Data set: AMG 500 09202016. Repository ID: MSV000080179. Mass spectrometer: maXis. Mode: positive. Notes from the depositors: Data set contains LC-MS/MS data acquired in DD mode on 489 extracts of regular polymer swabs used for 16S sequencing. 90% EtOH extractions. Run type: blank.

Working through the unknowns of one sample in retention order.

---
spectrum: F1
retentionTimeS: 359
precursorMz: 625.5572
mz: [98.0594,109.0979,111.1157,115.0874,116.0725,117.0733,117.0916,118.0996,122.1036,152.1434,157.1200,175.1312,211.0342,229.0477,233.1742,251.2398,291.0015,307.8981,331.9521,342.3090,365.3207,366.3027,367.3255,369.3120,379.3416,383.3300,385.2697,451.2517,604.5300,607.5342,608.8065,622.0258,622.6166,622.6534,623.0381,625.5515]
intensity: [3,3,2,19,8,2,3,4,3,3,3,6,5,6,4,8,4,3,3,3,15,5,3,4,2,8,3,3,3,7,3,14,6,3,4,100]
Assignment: No formula scored well. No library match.

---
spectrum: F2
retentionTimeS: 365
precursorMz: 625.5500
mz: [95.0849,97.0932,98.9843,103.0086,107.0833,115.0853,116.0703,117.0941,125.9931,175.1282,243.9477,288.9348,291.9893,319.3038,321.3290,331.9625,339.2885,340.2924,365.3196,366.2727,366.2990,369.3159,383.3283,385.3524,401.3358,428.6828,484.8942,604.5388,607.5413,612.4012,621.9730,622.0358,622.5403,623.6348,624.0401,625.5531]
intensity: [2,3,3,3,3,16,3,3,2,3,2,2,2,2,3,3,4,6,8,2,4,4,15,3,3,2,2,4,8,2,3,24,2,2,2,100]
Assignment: Best ion formula, uncertain: C37H73N2O5+.

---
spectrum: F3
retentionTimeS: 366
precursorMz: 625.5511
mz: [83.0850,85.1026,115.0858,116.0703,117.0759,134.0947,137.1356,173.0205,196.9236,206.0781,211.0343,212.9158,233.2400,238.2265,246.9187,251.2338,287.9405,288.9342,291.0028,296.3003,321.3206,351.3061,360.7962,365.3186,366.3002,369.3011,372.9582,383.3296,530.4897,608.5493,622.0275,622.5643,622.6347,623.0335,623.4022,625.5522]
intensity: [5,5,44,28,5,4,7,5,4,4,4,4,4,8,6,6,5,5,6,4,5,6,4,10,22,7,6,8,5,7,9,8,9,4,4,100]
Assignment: Best ion formula, uncertain: C37H73N2O5+. Likely class: Carboxylic acids and derivatives. Confidence 0.63.
Structure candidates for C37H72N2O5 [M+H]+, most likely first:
- Ornithine-containing lipid, CC(C)CCCCCCCCCCCC(=O)OC(CCCCCCCCCCCC(C)C)CC(=O)NC(CCCN)C(=O)O: 0.05
- 5-amino-2-(9-decanoyloxydocosanoylamino)pentanoic acid, CCCCCCCCCCCCCC(CCCCCCCC(=O)NC(CCCN)C(=O)O)OC(=O)CCCCCCCCC: 0.04
- CCCCCCCCCCCCCCCC(=O)OC(CCCCCCCC)CCCCCCC(=O)NC(CCCN)C(=O)O: 0.03
- not listed: 0.88
Peaks:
- 625.5522 precursor
- 369.3011 C22H41O4+
- 366.3002 C22H40NO3+
- 116.0703 C5H10NO2+
- 115.0858 C5H11N2O+
- 83.0850 C6H11+

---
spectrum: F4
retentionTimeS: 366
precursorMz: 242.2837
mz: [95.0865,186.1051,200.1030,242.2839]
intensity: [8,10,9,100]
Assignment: Best ion formula, uncertain: C16H36N+. A better scan would help confirm this.

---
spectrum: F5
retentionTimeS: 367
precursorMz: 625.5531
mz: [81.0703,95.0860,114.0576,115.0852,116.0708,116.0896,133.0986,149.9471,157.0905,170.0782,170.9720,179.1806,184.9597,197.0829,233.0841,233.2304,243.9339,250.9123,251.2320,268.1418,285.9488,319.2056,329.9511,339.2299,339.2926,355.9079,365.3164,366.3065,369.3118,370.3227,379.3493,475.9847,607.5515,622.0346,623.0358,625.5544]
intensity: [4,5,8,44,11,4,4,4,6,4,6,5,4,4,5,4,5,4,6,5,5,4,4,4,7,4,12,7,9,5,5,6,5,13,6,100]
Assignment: Best ion formula, uncertain: C37H73N2O5+.

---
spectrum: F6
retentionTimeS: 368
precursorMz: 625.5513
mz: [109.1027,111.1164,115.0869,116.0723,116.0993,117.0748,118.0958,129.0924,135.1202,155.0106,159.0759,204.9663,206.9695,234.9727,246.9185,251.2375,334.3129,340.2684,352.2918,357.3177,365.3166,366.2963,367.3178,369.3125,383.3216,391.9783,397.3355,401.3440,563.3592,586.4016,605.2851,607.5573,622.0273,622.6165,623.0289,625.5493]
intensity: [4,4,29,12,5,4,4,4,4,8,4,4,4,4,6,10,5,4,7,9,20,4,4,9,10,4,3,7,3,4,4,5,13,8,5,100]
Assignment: Tentatively NAOrn 15:0/17:0, CCCCCCCCCCCCCCC(=O)OC(CCCCCCCC)CCCCCCCC(=O)NC(CCCN)C(=O)O or a related isomer (C37H72N2O5, [M+H]+).

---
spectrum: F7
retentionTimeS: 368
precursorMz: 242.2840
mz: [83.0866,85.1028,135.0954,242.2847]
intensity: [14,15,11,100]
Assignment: Best ion formula, uncertain: C16H36N+. A better scan would help confirm this.

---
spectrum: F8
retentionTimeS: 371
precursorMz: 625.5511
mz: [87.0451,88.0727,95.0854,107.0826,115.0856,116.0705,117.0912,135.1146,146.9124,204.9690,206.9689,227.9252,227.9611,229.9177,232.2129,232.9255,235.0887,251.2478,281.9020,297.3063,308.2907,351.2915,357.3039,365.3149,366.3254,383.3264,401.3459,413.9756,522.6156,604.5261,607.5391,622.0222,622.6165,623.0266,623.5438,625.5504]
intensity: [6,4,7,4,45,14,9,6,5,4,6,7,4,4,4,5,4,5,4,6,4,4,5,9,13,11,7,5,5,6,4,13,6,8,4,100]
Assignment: Best ion formula, uncertain: C37H73N2O5+.

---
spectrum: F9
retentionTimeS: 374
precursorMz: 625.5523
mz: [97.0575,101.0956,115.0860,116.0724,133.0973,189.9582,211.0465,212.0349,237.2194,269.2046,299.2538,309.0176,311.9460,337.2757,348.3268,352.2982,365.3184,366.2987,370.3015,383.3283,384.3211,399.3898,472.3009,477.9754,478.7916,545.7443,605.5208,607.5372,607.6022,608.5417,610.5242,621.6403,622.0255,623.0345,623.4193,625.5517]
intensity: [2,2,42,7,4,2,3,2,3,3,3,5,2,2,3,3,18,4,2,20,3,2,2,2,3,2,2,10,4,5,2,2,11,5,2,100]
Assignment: Ion C37H73N2O5+, likely [M+H]+ of C37H72N2O5; structure open. Likely class: Carboxylic acids and derivatives. Confidence 1.00.
Structure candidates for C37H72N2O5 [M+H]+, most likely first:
- Ornithine-containing lipid, CC(C)CCCCCCCCCCCC(=O)OC(CCCCCCCCCCCC(C)C)CC(=O)NC(CCCN)C(=O)O: 0.14
- CCCCCCCCCCCCCCC(=O)OC(CCCCCCCCCCCCCC)CC(=O)NC(CCCN)C(=O)O (in silico): 0.05
- NAOrn 15:0/17:0, CCCCCCCCCCCCCCC(=O)OC(CCCCCCCC)CCCCCCCC(=O)NC(CCCN)C(=O)O: 0.05
- not listed: 0.76
Peaks:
- 625.5517 precursor
- 607.5372 C37H71N2O4+ (loss of H2O)
- 383.3283 C22H43N2O3+
- 366.2987 C22H40NO3+
- 348.3268 C23H42NO+
- 237.2194 C16H29O+
- 133.0973 C5H13N2O2+
- 115.0860 C5H11N2O+
- 101.0956 C6H13O+

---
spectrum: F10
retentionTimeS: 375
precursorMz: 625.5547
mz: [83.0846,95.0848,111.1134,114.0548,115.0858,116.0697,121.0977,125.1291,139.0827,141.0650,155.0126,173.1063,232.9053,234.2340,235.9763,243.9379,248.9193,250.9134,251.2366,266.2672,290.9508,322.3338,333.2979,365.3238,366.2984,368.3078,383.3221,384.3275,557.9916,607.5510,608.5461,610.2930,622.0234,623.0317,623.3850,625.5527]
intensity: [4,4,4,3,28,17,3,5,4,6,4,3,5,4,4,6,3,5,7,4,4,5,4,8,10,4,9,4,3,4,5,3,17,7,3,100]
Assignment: The ion is C37H73N2O5+. A better scan would help confirm this.

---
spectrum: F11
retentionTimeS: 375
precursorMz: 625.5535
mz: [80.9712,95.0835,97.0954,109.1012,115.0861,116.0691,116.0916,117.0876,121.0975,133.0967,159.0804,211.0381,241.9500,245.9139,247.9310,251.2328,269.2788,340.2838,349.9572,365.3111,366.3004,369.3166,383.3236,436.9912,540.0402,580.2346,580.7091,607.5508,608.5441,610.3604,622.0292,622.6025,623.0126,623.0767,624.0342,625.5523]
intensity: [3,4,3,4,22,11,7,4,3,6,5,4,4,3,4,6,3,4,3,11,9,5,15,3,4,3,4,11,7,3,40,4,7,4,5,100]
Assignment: Best ion formula, uncertain: C37H73N2O5+.

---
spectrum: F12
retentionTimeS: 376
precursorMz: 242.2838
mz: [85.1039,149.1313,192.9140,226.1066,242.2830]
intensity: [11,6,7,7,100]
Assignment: The ion is C16H36N+.

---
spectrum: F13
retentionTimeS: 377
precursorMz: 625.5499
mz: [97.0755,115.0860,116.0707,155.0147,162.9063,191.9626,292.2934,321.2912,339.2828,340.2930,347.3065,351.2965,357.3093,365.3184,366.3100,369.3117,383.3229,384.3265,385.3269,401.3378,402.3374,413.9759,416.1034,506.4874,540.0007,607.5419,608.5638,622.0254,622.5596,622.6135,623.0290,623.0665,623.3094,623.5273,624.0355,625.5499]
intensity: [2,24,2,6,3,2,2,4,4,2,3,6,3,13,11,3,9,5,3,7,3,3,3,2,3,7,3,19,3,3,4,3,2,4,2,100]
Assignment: The ion is C37H73N2O5+. A better scan would help confirm this.

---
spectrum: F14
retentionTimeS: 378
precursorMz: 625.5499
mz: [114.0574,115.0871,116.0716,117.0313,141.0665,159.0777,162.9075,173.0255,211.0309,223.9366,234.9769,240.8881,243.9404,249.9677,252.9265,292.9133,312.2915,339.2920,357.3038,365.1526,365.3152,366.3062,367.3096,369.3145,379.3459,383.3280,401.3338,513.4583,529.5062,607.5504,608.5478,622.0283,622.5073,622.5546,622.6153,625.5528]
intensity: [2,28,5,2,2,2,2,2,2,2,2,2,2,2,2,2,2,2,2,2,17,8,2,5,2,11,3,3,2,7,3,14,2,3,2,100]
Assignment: Ion C37H73N2O5+, likely [M+H]+ of C37H72N2O5; structure open. Likely class: Carboxylic acids and derivatives. Confidence 0.89.
Structure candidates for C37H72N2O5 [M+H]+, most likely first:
- CCCCCCCCCCCCCCCC(=O)OC(CCCCCCCC)CCCCCCC(=O)NC(CCCN)C(=O)O: 0.29
- Ornithine-containing lipid, CC(C)CCCCCCCCCCCC(=O)OC(CCCCCCCCCCCC(C)C)CC(=O)NC(CCCN)C(=O)O: 0.14
- NAOrn 15:0/17:0, CCCCCCCCCCCCCCC(=O)OC(CCCCCCCC)CCCCCCCC(=O)NC(CCCN)C(=O)O: 0.11
- CCCCCCCCCCCCCCCC(=O)OC(CCCCCCCCCCCCC)CC(=O)NC(CCCN)C(=O)O: 0.03
- not listed: 0.43
Peaks:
- 625.5528 precursor
- 529.5062 C35H65N2O+ (loss of C2H8O4)
- 383.3280 C22H43N2O3+
- 365.3152 C22H41N2O2+
- 141.0665 C6H9N2O2+
- 115.0871 C5H11N2O+

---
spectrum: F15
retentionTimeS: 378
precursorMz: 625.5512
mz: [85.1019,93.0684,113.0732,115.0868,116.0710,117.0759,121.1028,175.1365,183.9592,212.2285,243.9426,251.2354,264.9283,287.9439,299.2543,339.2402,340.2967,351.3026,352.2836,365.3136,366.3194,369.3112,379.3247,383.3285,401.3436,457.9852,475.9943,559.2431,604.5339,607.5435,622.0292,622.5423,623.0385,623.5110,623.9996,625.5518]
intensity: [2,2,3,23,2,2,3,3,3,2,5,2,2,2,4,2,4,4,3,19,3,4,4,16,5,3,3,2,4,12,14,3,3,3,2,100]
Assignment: Likely NAOrn 15:0/17:0, CCCCCCCCCCCCCCC(=O)OC(CCCCCCCC)CCCCCCCC(=O)NC(CCCN)C(=O)O or a close isomer (C37H72N2O5, [M+H]+). Likely class: Carboxylic acids and derivatives. Confidence 0.75.
Structure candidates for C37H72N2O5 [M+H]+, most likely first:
- Ornithine-containing lipid, CC(C)CCCCCCCCCCCC(=O)OC(CCCCCCCCCCCC(C)C)CC(=O)NC(CCCN)C(=O)O: 0.20
- CCCCCCCCCCCCCCCC(=O)OC(CCCCCCCC)CCCCCCC(=O)NC(CCCN)C(=O)O: 0.07
- NAOrn 15:0/17:0, CCCCCCCCCCCCCCC(=O)OC(CCCCCCCC)CCCCCCCC(=O)NC(CCCN)C(=O)O: 0.04
- not listed: 0.69
Peaks:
- 625.5518 precursor
- 607.5435 C37H71N2O4+ (loss of H2O)
- 383.3285 C22H43N2O3+
- 369.3112 C21H41N2O3+
- 365.3136 C22H41N2O2+
- 352.2836 C21H38NO3+
- 251.2354 C17H31O+
- 116.0710 C5H10NO2+
- 115.0868 C5H11N2O+
- 85.1019 C6H13+
